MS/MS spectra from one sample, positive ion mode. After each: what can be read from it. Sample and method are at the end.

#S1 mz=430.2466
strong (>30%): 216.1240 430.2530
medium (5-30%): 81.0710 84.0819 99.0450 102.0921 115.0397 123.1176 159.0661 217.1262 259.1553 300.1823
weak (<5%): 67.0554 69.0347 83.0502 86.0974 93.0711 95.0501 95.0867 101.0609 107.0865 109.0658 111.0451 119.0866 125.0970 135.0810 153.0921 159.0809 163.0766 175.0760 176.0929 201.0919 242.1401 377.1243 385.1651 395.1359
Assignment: Tentatively COC(=O)CCC(=O)OCCN1C(C)(C)CC(OC(=O)CCC(=O)OC)CC1(C)C (C21H35NO8, [M+H]+). RT 5.3 min.
Ranked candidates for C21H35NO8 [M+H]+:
- 0.63 COC(=O)CCC(=O)OCCN1C(C)(C)CC(OC(=O)CCC(=O)OC)CC1(C)C
- 0.37 not listed
Peaks:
- 81.0710: C6H9+
- 83.0502: C5H7O+
- 84.0819: C5H10N+
- 95.0501: C6H7O+
- 95.0867: C7H11+
- 99.0450: C5H7O2+
- 101.0609: C5H9O2+
- 102.0921: C5H12NO+
- 107.0865: C8H11+
- 109.0658: C7H9O+
- 115.0397: C5H7O3+
- 123.1176: C9H15+
- 125.0970: C8H13O+
- 159.0661: C7H11O4+
- 176.0929: C7H14NO4+
- 216.1240: C10H18NO4+
- 242.1401: C12H20NO4+
- 259.1553: C13H23O5+
- 300.1823: C15H26NO5+

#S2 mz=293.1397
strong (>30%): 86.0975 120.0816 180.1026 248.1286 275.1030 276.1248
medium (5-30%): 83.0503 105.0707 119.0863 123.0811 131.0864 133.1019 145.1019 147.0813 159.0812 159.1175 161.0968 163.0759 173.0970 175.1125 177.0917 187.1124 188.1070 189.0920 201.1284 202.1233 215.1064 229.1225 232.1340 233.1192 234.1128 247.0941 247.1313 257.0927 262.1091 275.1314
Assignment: Neutral losses: C2H4O2 to 233.1192, C5H8O4 to 161.0968, C6H10O4 to 147.0813, C6H10O5 to 131.0864. Small ions: 159.1175 C12H15+, 145.1019 C11H13+, 131.0864 C10H11+, 120.0816 C8H10N+, 119.0863 C9H11+, 105.0707 C8H9+, 86.0975 C5H12N+, 83.0503 C5H7O+. RT 5.3 min.

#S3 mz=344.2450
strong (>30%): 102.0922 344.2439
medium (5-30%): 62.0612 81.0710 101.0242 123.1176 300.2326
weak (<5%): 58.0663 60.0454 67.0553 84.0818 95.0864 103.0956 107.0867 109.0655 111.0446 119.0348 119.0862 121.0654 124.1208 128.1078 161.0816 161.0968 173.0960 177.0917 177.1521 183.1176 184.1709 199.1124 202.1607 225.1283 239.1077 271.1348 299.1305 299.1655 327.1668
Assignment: C18H34NO5+; most likely C18H33NO5 as [M+H]+. No structure assigned. RT 5.4 min.
Peaks:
- 62.0612: C2H8NO+
- 81.0710: C6H9+
- 84.0818: C5H10N+
- 101.0242: C4H5O3+
- 102.0922: C5H12NO+
- 123.1176: C9H15+
- 344.2439: precursor

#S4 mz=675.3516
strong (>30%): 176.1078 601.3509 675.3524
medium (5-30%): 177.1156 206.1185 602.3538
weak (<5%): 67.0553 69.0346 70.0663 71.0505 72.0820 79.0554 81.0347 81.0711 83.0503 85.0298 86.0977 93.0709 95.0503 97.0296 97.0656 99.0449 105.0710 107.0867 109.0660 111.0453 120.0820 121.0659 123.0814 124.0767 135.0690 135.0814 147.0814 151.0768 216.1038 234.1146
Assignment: Ranked ion formulas (unconfirmed): C35H51N2O11+ 0.08. Neutral losses: C2H2O3 to 601.3509. RT 5.4 min.

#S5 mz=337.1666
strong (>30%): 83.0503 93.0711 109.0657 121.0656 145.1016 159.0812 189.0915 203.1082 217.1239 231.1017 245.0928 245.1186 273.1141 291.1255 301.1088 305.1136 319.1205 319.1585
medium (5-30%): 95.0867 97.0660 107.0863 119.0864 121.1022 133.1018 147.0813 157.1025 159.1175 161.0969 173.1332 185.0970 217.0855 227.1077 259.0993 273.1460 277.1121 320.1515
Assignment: C18H25O6+; most likely C18H24O6 as [M+H]+. No structure assigned. RT 5.4 min.
Peaks:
- 83.0503: C5H7O+
- 93.0711: C7H9+
- 95.0867: C7H11+
- 97.0660: C6H9O+
- 107.0863: C8H11+
- 109.0657: C7H9O+
- 119.0864: C9H11+
- 121.0656: C8H9O+
- 145.1016: C11H13+
- 147.0813: C10H11O+
- 157.1025: C12H13+
- 159.0812: C11H11O+
- 159.1175: C12H15+
- 161.0969: C11H13O+
- 173.1332: C13H17+
- 185.0970: C13H13O+
- 189.0915: C12H13O2+
- 203.1082: C13H15O2+
- 217.1239: C14H17O2+
- 227.1077: C15H15O2+
- 231.1017: C14H15O3+
- 245.1186: C15H17O3+ (loss of C3H8O3)
- 259.0993: C15H15O4+ (loss of C3H10O2)
- 273.1141: C16H17O4+ (loss of C2H8O2)
- 291.1255: C16H19O5+ (loss of C2H6O)

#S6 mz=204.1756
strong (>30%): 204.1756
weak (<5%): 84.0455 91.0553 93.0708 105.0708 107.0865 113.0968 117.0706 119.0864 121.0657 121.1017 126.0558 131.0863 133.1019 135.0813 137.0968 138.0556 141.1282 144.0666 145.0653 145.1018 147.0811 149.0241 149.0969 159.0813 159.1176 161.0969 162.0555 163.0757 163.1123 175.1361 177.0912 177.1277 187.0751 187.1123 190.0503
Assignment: The ion is C14H22N+. RT 5.4 min.

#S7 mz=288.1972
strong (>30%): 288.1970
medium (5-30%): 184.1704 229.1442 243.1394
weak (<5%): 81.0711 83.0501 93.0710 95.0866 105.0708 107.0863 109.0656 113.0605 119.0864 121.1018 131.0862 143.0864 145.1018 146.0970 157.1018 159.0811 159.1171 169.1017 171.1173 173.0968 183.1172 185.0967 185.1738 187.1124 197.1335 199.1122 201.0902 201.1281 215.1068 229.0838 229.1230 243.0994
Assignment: Best ion formula, uncertain: C18H26NO2+. RT 5.4 min.
Peaks:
- 81.0711: C6H9+
- 83.0501: C5H7O+
- 93.0710: C7H9+
- 95.0866: C7H11+
- 105.0708: C8H9+
- 107.0863: C8H11+
- 109.0656: C7H9O+
- 113.0605: C6H9O2+
- 119.0864: C9H11+
- 131.0862: C10H11+
- 143.0864: C11H11+
- 145.1018: C11H13+
- 146.0970: C10H12N+
- 157.1018: C12H13+
- 159.0811: C11H11O+
- 159.1171: C12H15+
- 169.1017: C13H13+
- 171.1173: C13H15+
- 173.0968: C12H13O+
- 183.1172: C14H15+
- 184.1704: C11H22NO+
- 185.0967: C13H13O+
- 187.1124: C13H15O+
- 197.1335: C15H17+ (loss of C3H9NO2)
- 199.1122: C14H15O+ (loss of C4H11NO)
- 201.1281: C14H17O+ (loss of C4H9NO)
- 215.1068: C14H15O2+ (loss of C4H11N)
- 229.1230: C15H17O2+ (loss of C3H9N)
- 243.1394: C16H19O2+ (loss of C2H7N)
- 288.1970: precursor

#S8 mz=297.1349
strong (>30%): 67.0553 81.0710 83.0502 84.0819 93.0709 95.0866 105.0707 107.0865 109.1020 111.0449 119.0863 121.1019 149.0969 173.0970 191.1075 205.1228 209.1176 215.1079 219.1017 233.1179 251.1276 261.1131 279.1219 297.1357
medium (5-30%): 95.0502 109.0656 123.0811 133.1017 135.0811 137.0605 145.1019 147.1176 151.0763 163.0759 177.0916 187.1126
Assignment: Neutral losses: 2 H2O to 261.1131, CH2O2 + H2O to 233.1179, C6H10O4 to 151.0763. Small ions: 147.1176 C11H15+, 145.1019 C11H13+, 119.0863 C9H11+, 111.0449 C6H7O2+, 109.1020 C8H13+, 109.0656 C7H9O+, 107.0865 C8H11+, 105.0707 C8H9+, 95.0866 C7H11+, 95.0502 C6H7O+, 93.0709 C7H9+, 84.0819 C5H10N+, 83.0502 C5H7O+, 81.0710 C6H9+, 67.0553 C5H7+. RT 5.4 min.

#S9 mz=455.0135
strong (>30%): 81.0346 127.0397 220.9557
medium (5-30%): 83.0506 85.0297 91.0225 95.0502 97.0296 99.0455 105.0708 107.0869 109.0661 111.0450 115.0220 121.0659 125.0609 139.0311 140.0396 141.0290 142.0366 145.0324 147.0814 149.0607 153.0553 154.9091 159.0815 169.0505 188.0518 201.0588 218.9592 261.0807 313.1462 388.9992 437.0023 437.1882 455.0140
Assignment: Neutral losses: H2O to 437.0023. Small ions: 125.0609 C7H9O2+, 121.0659 C8H9O+, 111.0450 C6H7O2+, 109.0661 C7H9O+, 107.0869 C8H11+, 105.0708 C8H9+, 99.0455 C5H7O2+, 97.0296 C5H5O2+, 95.0502 C6H7O+, 85.0297 C4H5O2+, 83.0506 C5H7O+, 81.0346 C5H5O+. RT 5.4 min.

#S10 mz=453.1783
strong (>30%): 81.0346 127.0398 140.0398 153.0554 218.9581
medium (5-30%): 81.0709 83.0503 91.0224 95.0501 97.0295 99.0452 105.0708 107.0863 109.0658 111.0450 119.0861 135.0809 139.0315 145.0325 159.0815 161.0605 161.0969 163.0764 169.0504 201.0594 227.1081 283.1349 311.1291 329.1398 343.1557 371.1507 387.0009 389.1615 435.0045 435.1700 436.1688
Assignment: Best ion formula, uncertain: C22H29O10+. A better scan would help confirm this. RT 5.4 min.

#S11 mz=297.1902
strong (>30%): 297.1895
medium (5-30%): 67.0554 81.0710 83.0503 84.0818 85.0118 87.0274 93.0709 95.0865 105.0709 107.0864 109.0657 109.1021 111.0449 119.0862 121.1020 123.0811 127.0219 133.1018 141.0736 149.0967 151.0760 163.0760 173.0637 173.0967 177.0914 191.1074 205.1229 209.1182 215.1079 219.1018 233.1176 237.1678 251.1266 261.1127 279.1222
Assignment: Small ions: 119.0862 C9H11+, 111.0449 C6H7O2+, 109.1021 C8H13+, 109.0657 C7H9O+, 107.0864 C8H11+, 105.0709 C8H9+, 95.0865 C7H11+, 93.0709 C7H9+, 84.0818 C5H10N+, 83.0503 C5H7O+, 81.0710 C6H9+, 67.0554 C5H7+. RT 5.5 min.

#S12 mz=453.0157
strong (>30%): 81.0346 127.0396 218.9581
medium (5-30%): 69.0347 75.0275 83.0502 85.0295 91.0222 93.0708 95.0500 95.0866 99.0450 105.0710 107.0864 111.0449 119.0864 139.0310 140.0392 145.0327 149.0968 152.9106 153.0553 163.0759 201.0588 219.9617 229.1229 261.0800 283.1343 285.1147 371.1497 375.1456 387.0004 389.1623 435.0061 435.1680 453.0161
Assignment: Neutral losses: H2O to 435.0061. Small ions: 119.0864 C9H11+, 111.0449 C6H7O2+, 107.0864 C8H11+, 105.0710 C8H9+, 99.0450 C5H7O2+, 95.0866 C7H11+, 95.0500 C6H7O+, 93.0708 C7H9+, 85.0295 C4H5O2+, 83.0502 C5H7O+, 81.0346 C5H5O+, 69.0347 C4H5O+. RT 5.5 min.

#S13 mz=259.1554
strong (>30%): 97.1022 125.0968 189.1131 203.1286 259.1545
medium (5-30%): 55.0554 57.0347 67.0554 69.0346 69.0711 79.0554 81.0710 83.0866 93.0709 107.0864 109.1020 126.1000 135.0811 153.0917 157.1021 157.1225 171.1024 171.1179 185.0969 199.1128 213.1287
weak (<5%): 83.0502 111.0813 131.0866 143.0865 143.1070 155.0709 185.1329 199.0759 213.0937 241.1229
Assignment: C13H23O5+; most likely C13H22O5 as [M+H]+. No structure assigned. RT 5.5 min.
Ranked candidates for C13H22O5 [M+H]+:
- 0.05 COC(=O)CCCCCCCC(=O)OCC1CO1 (in silico)
- 0.04 9-[(3-methyloxiran-2-yl)methoxy]-9-oxononanoic acid, CC1OC1COC(=O)CCCCCCCC(=O)O
- 0.03 10-(oxiran-2-ylmethoxy)-10-oxodecanoic acid, O=C(O)CCCCCCCCC(=O)OCC1CO1
- 0.88 not listed
Peaks:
- 55.0554: C4H7+
- 57.0347: C3H5O+
- 67.0554: C5H7+
- 69.0346: C4H5O+
- 69.0711: C5H9+
- 79.0554: C6H7+
- 81.0710: C6H9+
- 83.0502: C5H7O+
- 83.0866: C6H11+
- 93.0709: C7H9+
- 97.1022: C7H13+
- 107.0864: C8H11+
- 109.1020: C8H13+
- 111.0813: C7H11O+
- 125.0968: C8H13O+
- 143.0865: C11H11+
- 153.0917: C9H13O2+
- 157.1021: C12H13+
- 157.1225: C9H17O2+
- 171.1024: C9H15O3+ (loss of C4H8O2)
- 189.1131: C9H17O4+ (loss of C4H6O)
- 203.1286: C10H19O4+ (loss of C3H4O)
- 259.1545: precursor

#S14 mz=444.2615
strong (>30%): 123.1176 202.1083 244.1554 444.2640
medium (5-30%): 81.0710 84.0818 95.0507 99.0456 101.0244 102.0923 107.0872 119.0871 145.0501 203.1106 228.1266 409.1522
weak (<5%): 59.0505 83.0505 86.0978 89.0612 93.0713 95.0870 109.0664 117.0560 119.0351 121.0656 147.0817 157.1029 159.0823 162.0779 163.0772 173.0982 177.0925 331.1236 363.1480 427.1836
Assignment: Ranked ion formulas (unconfirmed): C22H38NO8+ 0.59. Assuming C22H38NO8+: assigned ions: 244.1554 C12H22NO4+, 202.1083 C9H16NO4+, 163.0772 C10H11O2+, 147.0817 C10H11O+, 145.0501 C6H9O4+, 123.1176 C9H15+, 119.0871 C9H11+, 117.0560 C5H9O3+, 109.0664 C7H9O+, 107.0872 C8H11+, 101.0244 C4H5O3+, 99.0456 C5H7O2+, 95.0870 C7H11+, 95.0507 C6H7O+, 93.0713 C7H9+, 89.0612 C4H9O2+, 81.0710 C6H9+. RT 5.5 min.

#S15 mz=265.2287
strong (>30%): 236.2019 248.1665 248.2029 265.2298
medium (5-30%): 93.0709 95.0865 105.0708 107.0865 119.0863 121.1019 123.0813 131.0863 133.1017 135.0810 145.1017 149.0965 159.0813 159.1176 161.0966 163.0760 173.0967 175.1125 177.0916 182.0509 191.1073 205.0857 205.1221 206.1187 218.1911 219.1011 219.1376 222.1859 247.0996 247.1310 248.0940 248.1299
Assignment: Best ion formula, uncertain: C16H29N2O+. RT 5.5 min.
Peaks:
- 93.0709: C7H9+
- 95.0865: C7H11+
- 105.0708: C8H9+
- 107.0865: C8H11+
- 119.0863: C9H11+
- 131.0863: C10H11+
- 145.1017: C11H13+
- 149.0965: C10H13O+
- 218.1911: C15H24N+ (loss of CH5NO)
- 222.1859: C14H24NO+ (loss of C2H5N)
- 236.2019: C15H26NO+ (loss of CH3N)
- 248.2029: C16H26NO+ (loss of NH3)
- 265.2298: precursor

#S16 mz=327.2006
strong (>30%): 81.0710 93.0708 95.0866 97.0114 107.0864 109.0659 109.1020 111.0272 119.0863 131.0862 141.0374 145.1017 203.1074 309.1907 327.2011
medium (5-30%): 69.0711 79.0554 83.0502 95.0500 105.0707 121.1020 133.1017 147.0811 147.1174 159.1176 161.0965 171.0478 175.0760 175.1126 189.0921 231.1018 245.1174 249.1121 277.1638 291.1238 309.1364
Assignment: Best ion formula, uncertain: C18H31O3S+. A better scan would help confirm this. RT 5.5 min.
Peaks:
- 69.0711: C5H9+
- 79.0554: C6H7+
- 81.0710: C6H9+
- 83.0502: C5H7O+
- 93.0708: C7H9+
- 95.0500: C6H7O+
- 95.0866: C7H11+
- 97.0114: C5H5S+
- 105.0707: C8H9+
- 107.0864: C8H11+
- 109.0659: C7H9O+
- 109.1020: C8H13+
- 111.0272: C6H7S+
- 119.0863: C9H11+
- 131.0862: C10H11+
- 141.0374: C7H9OS+
- 145.1017: C11H13+
- 147.0811: C10H11O+
- 147.1174: C11H15+
- 159.1176: C12H15+
- 161.0965: C11H13O+
- 171.0478: C8H11O2S+
- 175.0760: C11H11O2+
- 175.1126: C12H15O+
- 277.1638: C17H25OS+ (loss of CH6O2)
- 309.1907: C18H29O2S+ (loss of H2O)
- 327.2011: precursor

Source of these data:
Source given for the study: environmental samples
Sample: extract: PPL solid-phase extraction; material: algae extract 45% in marine DOM; method: laboratory 12
Title: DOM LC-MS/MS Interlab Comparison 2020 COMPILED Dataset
